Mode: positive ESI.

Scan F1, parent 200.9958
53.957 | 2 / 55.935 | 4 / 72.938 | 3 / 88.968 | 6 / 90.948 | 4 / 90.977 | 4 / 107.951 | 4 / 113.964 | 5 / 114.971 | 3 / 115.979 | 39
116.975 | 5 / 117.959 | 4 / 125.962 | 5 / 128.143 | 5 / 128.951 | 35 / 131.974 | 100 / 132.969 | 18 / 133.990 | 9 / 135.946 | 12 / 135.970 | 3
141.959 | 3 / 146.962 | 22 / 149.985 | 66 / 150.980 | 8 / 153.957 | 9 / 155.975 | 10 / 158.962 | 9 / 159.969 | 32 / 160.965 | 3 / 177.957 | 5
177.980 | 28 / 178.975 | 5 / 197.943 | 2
Reads as inorganic or metal-containing ion. Estimated probability 0.80. Eluted at 2.2 min.

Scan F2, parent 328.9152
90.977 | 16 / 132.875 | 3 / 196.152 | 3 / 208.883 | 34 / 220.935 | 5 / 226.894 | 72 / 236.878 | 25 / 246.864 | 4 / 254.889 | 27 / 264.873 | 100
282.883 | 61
Reads as inorganic or metal-containing ion. Estimated probability 0.80. Eluted at 2.2 min.

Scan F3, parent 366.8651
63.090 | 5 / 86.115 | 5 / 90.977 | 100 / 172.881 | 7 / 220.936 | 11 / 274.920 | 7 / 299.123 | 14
Reads as inorganic or metal-containing ion. Estimated probability 0.65. Eluted at 2.3 min.

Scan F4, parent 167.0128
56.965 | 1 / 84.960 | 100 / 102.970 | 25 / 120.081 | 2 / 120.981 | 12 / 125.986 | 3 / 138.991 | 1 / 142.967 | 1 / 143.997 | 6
Reads as inorganic or metal-containing ion. Estimated probability 0.80. Eluted at 2.2 min.

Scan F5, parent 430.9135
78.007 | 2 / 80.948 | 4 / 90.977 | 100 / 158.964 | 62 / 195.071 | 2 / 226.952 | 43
Likely salt cluster ion: C6H6O12Na7+. Estimated probability 0.84. Eluted at 2.3 min.

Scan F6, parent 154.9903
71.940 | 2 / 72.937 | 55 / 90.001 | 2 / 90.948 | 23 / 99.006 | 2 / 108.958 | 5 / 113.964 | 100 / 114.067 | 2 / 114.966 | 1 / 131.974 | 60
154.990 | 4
Reads as inorganic or metal-containing ion. Estimated probability 0.80. Eluted at 2.4 min.

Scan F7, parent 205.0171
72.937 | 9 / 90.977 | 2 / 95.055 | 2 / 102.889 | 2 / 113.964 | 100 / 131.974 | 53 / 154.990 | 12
Reads as inorganic or metal-containing ion. Estimated probability 0.80. Eluted at 2.3 min.

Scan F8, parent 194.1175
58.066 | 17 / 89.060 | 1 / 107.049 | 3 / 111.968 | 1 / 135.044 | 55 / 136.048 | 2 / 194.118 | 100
Tentatively (4-carboxyphenyl)methyl-trimethylazanium, C[N+](C)(C)Cc1ccc(C(=O)O)cc1 (C11H16NO2, [M]+). Estimated probability 0.58. Eluted at 2.2 min.
Peaks:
  58.066 C3H8N+ (loss of C8H8O2)
  107.049 C7H7O+ (loss of C4H9NO)
  135.044 C8H7O2+ (loss of C3H9N)
  194.118 precursor
Chance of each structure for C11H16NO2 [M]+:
  58% (4-carboxyphenyl)methyl-trimethylazanium, C[N+](C)(C)Cc1ccc(C(=O)O)cc1
  6% (3-carboxyphenyl)methyl-trimethylazanium, C[N+](C)(C)Cc1cccc(C(=O)O)c1
  36% not listed

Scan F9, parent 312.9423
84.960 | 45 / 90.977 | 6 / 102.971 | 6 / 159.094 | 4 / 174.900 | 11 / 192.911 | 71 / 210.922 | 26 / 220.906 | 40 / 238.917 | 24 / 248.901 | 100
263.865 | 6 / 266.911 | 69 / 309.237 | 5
Reads as inorganic or metal-containing ion. Estimated probability 0.80. Eluted at 2.3 min.

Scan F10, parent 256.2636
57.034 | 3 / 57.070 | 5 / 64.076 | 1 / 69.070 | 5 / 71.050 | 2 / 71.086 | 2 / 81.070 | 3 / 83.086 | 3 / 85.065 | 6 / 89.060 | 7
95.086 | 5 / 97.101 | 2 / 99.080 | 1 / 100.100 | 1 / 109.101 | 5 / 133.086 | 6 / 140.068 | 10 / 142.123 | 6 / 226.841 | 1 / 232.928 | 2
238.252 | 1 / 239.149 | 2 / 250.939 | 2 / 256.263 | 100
Best ion formula, uncertain: C16H34NO+. Estimated probability 0.51. Eluted at 2.3 min.
Peaks:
  57.034 C3H5O+ (loss of C13H29N)
  57.070 C4H9+ (loss of C12H25NO)
  69.070 C5H9+ (loss of C11H25NO)
  71.050 C4H7O+ (loss of C12H27N)
  71.086 C5H11+ (loss of C11H23NO)
  81.070 C6H9+ (loss of C10H25NO)
  83.086 C6H11+ (loss of C10H23NO)
  85.065 C5H9O+ (loss of C11H25N)
  95.086 C7H11+ (loss of C9H23NO)
  97.101 C7H13+ (loss of C9H21NO)
  99.080 C6H11O+ (loss of C10H23N)
  109.101 C8H13+ (loss of C8H21NO)
  142.123 C8H16NO+ (loss of C8H18)
  256.263 precursor

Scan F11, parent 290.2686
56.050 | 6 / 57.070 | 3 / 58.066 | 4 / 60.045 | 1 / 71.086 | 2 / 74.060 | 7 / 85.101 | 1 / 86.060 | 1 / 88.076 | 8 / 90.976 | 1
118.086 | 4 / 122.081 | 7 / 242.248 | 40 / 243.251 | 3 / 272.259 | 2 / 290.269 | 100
[M+H]+ of C16H35NO3; a weak lead is N,N-bis(2-hydroxyethyl)dodecan-1-amine oxide, CCCCCCCCCCCC[N+]([O-])(CCO)CCO or something close to it. Likely class: Organonitrogen compounds. Estimated probability 0.51. Eluted at 2.3 min.
Peaks:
  56.050 C3H6N+
  57.070 C4H9+
  58.066 C3H8N+
  71.086 C5H11+
  74.060 C3H8NO+
  88.076 C4H10NO+
  118.086 C5H12NO2+ (loss of C11H24O)
  122.081 C4H12NO3+ (loss of C12H24)
  242.248 C15H32NO+ (loss of CH4O2)
  272.259 C16H34NO2+ (loss of H2O)
  290.269 precursor
Chance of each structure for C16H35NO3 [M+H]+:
  31% N,N-bis(2-hydroxyethyl)dodecan-1-amine oxide, CCCCCCCCCCCC[N+]([O-])(CCO)CCO
  69% not listed

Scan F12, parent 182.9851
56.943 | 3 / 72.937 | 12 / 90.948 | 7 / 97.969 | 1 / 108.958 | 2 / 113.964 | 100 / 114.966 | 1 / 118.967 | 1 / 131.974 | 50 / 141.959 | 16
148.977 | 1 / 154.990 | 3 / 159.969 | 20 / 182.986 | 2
Reads as inorganic or metal-containing ion. Estimated probability 0.80. Eluted at 2.2 min.

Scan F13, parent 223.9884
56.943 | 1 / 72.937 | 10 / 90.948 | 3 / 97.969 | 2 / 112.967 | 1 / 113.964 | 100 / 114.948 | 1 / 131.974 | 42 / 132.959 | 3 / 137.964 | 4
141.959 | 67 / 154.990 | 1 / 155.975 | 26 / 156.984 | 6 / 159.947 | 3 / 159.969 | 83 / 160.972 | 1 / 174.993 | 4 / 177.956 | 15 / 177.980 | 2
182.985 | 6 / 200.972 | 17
Reads as inorganic or metal-containing ion. Estimated probability 0.80. Eluted at 2.2 min.

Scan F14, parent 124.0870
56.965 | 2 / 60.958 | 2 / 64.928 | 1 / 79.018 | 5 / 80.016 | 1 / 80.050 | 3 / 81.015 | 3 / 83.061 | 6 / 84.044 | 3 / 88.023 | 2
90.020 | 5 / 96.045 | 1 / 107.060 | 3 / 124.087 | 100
Composition C6H10N3+; not identified further. Eluted at 2.4 min.

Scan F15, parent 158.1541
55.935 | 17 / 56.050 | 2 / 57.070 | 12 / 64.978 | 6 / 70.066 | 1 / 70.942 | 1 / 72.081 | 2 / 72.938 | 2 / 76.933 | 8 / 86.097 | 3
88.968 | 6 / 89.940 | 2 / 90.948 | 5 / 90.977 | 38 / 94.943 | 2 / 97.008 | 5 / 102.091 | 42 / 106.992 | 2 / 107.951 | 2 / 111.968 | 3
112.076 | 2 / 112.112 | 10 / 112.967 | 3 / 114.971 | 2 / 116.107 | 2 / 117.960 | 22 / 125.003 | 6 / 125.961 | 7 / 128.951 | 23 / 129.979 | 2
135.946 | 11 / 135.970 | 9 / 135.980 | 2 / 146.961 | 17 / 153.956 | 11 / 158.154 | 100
Likely formula C9H19NO ([M+H]+, ion C9H20NO+). Eluted at 2.2 min.

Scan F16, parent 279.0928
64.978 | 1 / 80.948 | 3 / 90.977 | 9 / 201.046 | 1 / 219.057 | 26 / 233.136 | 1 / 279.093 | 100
Composition C18H16OP+; not identified further. Eluted at 2.3 min.
